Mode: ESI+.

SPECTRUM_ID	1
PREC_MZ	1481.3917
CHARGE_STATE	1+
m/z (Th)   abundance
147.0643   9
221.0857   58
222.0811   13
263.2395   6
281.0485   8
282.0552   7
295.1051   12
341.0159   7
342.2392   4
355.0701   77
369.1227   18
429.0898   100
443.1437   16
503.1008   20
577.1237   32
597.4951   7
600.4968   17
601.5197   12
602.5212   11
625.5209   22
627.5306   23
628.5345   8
Likely siloxane background ion. Retention 427 s.

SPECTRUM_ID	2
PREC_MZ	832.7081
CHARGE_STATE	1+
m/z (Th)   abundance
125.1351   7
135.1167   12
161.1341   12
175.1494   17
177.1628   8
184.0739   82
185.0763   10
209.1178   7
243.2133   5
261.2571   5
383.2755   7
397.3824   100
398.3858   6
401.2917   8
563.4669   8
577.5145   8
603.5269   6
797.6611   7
By mass alone: 135.1167 C10H15+. No confident formula. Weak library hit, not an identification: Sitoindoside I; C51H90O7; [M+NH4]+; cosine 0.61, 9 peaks. Retention 448 s.

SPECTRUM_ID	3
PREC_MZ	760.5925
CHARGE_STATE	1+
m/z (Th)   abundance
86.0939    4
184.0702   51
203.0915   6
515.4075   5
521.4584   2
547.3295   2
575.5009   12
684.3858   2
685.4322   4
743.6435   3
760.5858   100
The ion is C42H83NO8P+. Retention 441 s.

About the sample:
Instrument: 6560 Q-TOF LC/MS
Study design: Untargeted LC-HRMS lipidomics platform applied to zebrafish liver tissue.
Run details: run type: pooled QC
Data set: Lipidomics of zebrafish liver tissues
Tags: lipidomics
Repository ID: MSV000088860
